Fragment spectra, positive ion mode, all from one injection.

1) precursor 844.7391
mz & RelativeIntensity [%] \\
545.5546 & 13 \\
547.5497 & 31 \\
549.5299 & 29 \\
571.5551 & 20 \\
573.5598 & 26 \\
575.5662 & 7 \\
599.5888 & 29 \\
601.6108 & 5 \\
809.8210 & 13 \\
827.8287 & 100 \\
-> Best ion formula, uncertain: C53H98NO6+. tR 1610 s.

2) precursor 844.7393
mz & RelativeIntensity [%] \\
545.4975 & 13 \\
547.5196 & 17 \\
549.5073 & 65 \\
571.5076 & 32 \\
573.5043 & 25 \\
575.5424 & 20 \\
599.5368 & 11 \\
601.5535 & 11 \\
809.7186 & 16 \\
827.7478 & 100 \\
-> Ion formula C53H98NO6+; adduct and structure open. A better scan would help confirm this. tR 1620 s.

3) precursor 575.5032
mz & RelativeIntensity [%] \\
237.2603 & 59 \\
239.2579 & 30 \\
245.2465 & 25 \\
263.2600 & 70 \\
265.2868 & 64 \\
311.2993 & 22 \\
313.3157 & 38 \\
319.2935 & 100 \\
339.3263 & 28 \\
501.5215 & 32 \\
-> Ion formula C37H67O4+; adduct and structure open. A better scan would help confirm this. tR 1633 s.

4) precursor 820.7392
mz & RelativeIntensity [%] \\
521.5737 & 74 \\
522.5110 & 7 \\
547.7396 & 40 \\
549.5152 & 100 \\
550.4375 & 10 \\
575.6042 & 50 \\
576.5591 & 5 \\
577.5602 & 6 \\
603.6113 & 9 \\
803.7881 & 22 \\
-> Best ion formula, uncertain: C51H98NO6+. tR 1628 s.

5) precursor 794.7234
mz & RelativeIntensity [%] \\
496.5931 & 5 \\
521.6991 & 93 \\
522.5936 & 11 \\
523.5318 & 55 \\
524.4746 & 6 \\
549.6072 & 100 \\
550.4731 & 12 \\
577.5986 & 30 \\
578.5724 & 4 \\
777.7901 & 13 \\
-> Best ion formula, uncertain: C49H96NO6+. A better scan would help confirm this. tR 1628 s.

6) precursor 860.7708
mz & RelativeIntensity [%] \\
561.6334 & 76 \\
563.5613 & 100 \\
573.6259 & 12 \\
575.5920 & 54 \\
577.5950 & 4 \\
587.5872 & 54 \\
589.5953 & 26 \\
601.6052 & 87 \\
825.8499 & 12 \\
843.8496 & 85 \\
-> Best ion formula, uncertain: C54H102NO6+. tR 1648 s.

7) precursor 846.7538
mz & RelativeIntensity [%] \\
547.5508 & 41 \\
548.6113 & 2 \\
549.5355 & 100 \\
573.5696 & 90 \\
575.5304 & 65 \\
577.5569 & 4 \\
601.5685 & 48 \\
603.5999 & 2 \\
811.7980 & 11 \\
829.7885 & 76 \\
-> Best ion formula, uncertain: C53H100NO6+. A better scan would help confirm this. tR 1636 s.

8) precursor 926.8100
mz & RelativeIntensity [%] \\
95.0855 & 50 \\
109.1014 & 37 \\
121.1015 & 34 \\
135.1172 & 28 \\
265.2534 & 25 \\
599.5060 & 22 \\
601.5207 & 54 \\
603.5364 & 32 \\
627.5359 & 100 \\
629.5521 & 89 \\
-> Best ion formula, uncertain: C59H106NO6+. tR 1667 s.

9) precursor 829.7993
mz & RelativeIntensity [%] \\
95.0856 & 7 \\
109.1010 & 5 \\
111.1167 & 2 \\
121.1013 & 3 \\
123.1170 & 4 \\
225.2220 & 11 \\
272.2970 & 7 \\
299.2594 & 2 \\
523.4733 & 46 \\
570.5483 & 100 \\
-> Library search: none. Formula: undetermined. Low-mass fragments fit 109.1010 C8H13+, 95.0856 C7H11+. tR 1668 s.

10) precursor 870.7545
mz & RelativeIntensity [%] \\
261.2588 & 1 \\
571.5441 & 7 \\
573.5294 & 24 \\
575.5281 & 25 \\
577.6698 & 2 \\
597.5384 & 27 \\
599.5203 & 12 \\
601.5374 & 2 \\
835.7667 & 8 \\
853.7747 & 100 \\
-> Ion formula C55H100NO6+; adduct and structure open. A better scan would help confirm this. Much of the strong signal is not assigned to this ion. tR 1615 s.

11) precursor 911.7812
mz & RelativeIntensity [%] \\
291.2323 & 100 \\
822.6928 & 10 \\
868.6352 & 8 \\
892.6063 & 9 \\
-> Best ion formula, uncertain: C57H103N2O6+. This ion alone may not settle the call. tR 1611 s.
Assigned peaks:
291.2323 C19H31O2+

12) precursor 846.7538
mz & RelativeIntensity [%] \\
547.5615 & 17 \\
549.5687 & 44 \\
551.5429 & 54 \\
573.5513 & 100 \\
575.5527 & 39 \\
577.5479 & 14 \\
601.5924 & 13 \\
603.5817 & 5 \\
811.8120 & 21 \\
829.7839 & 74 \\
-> Best ion formula, uncertain: C53H100NO6+. tR 1644 s.

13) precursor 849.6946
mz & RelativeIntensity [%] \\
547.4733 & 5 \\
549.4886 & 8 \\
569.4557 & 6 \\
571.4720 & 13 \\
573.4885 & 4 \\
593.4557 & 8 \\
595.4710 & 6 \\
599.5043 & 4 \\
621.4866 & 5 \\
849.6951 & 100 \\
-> Best ion formula, uncertain: C53H94NaO6+. tR 1613 s.
Assigned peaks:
849.6951 precursor
621.4866 C39H66NaO4+
593.4557 C37H62NaO4+
549.4886 C35H65O4+
547.4733 C35H63O4+

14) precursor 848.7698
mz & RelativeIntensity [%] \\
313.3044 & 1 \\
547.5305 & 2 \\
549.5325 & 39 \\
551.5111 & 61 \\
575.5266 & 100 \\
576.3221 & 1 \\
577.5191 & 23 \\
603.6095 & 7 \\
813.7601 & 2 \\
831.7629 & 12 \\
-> C53H102NO6+; most likely C53H98O6 as [M+NH4]+. No structure assigned. tR 1667 s.
Assigned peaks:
603.6095 C41H79O2+
577.5191 C37H69O4+
575.5266 C34H71O6+

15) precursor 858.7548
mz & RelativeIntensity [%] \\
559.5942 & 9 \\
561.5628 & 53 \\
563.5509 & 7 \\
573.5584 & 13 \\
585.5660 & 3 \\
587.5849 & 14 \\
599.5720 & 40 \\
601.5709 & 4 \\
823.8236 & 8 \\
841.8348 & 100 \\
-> Ion formula C54H100NO6+; adduct and structure open. A better scan would help confirm this. tR 1622 s.

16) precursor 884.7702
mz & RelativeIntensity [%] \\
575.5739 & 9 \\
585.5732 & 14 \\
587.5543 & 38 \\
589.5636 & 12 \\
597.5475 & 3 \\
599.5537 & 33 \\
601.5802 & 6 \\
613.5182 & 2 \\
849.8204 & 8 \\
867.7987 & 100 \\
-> Best ion formula, uncertain: C56H102NO6+. A better scan would help confirm this. Much of the strong signal is not assigned to this ion. tR 1626 s.

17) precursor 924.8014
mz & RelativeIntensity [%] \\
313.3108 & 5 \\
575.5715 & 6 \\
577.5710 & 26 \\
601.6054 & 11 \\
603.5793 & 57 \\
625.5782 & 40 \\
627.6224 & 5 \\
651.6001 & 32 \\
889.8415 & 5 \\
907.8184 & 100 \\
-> Ion formula C59H106NO6+; adduct and structure open. A better scan would help confirm this. tR 1655 s.

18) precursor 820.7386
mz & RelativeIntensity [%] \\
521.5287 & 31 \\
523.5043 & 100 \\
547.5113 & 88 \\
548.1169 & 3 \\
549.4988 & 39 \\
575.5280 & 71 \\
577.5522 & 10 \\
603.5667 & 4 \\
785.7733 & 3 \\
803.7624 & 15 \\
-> Ion formula C51H98NO6+; adduct and structure open. Likely class: Glycerolipids. A better scan would help confirm this. tR 1636 s.
Assigned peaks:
575.5280 C37H69NO3+•
547.5113 C36H67O3+
521.5287 C35H69O2+

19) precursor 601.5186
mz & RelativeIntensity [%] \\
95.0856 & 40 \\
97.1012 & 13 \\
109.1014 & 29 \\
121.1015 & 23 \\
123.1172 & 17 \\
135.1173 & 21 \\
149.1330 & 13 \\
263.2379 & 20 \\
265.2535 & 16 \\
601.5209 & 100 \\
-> Best ion formula, uncertain: C39H69O4+. tR 1662 s.
Assigned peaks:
601.5209 precursor
265.2535 C18H33O+
263.2379 C18H31O+
149.1330 C11H17+
135.1173 C10H15+
123.1172 C9H15+
121.1015 C9H13+
109.1014 C8H13+
97.1012 C7H13+
95.0856 C7H11+

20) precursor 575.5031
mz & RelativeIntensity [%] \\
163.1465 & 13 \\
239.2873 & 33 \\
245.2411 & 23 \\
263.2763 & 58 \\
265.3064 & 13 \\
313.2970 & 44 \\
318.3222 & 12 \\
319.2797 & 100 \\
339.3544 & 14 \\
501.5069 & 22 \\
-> Ion formula C37H67O4+; adduct and structure open. A better scan would help confirm this. tR 1642 s.

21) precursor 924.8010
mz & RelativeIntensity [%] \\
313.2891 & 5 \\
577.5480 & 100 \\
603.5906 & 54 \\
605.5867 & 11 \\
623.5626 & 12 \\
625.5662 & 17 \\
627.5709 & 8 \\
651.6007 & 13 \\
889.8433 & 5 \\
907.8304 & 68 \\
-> Best ion formula, uncertain: C59H106NO6+. tR 1665 s.

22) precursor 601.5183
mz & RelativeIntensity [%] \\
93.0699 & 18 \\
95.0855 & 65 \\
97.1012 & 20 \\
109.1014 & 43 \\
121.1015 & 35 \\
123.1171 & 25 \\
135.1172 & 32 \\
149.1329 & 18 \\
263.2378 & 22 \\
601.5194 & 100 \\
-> C39H69O4+; most likely C39H70O5 as [M+H-H2O]+. No structure assigned. tR 1638 s.
Assigned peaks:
601.5194 precursor
263.2378 C18H31O+
149.1329 C11H17+
135.1172 C10H15+
123.1171 C9H15+
121.1015 C9H13+
109.1014 C8H13+
97.1012 C7H13+
95.0855 C7H11+
93.0699 C7H9+

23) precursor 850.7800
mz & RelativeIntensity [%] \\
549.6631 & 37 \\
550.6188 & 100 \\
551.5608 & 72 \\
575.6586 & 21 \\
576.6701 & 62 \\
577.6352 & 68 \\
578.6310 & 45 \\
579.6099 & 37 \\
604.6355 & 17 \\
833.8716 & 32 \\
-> Best ion formula, uncertain: C53H102NO6+. What was isolated is the M+2 isotope of that ion. tR 1660 s.

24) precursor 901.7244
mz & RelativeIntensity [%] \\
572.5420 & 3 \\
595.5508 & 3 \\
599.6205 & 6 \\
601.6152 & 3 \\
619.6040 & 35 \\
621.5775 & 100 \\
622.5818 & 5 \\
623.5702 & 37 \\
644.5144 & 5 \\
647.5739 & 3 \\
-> Best ion formula, uncertain: C57H98NaO6+. tR 1614 s.
Assigned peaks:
621.5775 C38H78NaO4+
619.6040 C41H79O3+

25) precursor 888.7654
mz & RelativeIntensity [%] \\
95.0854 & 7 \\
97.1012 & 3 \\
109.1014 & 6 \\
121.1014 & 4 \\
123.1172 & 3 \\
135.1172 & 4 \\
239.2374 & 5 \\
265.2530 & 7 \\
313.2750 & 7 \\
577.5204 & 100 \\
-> Best ion formula, uncertain: C55H102NO7+. tR 1611 s.
Assigned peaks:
577.5204 C37H69O4+
313.2750 C19H37O3+
265.2530 C18H33O+
239.2374 C16H31O+
135.1172 C10H15+
109.1014 C8H13+
95.0854 C7H11+

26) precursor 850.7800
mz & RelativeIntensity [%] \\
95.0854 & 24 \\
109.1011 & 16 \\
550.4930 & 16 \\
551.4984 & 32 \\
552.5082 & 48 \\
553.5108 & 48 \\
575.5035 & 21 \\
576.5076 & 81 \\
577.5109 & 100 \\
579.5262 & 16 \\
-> Best ion formula, uncertain: C53H102NO6+. What was isolated is the M+2 isotope of that ion. tR 1669 s.

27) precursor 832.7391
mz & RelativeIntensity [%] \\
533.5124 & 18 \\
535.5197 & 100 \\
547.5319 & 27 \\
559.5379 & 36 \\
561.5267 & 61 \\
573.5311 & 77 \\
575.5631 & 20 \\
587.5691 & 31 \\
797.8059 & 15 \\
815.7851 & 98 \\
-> Ion formula C52H98NO6+; adduct and structure open. A better scan would help confirm this. tR 1620 s.

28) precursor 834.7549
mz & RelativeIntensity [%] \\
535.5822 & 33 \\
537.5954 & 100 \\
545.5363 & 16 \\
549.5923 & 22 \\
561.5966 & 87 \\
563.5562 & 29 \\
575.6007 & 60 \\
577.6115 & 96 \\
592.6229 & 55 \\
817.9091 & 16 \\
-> Best ion formula, uncertain: C52H100NO6+. tR 1656 s.
Assigned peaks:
561.5966 C39H77O+
537.5954 C37H77O+
535.5822 C37H75O+

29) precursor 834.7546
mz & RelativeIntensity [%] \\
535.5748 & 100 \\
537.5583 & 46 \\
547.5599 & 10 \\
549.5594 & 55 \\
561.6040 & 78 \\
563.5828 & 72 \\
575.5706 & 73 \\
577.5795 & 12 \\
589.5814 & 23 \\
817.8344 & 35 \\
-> Best ion formula, uncertain: C52H100NO6+. tR 1647 s.

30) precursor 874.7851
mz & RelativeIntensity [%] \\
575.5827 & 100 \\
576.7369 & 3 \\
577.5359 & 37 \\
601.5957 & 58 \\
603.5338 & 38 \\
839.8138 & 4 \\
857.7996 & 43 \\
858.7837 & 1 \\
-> Best ion formula, uncertain: C55H104NO6+. tR 1661 s.

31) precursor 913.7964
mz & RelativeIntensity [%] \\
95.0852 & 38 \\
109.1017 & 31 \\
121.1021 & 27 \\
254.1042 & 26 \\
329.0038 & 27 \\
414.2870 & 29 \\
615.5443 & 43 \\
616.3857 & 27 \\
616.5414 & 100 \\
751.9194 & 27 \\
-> Best ion formula, uncertain: C57H105N2O6+. This ion alone may not settle the call. tR 1649 s.
Assigned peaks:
414.2870 C22H40NO6+
121.1021 C9H13+
109.1017 C8H13+
95.0852 C7H11+

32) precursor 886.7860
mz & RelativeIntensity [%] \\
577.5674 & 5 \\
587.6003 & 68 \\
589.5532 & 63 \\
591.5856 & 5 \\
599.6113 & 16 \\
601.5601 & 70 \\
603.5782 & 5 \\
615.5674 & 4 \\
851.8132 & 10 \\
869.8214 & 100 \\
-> Best ion formula, uncertain: C56H104NO6+. tR 1651 s.

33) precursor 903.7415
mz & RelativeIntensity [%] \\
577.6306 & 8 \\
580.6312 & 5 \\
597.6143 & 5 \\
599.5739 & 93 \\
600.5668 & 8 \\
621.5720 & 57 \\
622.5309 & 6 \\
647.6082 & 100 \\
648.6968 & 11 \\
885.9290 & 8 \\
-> Ion formula C57H100NaO6+; adduct and structure open. A better scan would help confirm this. tR 1658 s.

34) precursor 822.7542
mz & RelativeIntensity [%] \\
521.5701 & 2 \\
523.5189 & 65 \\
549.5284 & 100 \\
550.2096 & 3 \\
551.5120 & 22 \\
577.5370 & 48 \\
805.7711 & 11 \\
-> Ion formula C51H100NO6+; adduct and structure open. A better scan would help confirm this. tR 1659 s.

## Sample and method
Organism or sample type: Homo sapiens
Mass spectrometer: LTQ Velos ETD
Run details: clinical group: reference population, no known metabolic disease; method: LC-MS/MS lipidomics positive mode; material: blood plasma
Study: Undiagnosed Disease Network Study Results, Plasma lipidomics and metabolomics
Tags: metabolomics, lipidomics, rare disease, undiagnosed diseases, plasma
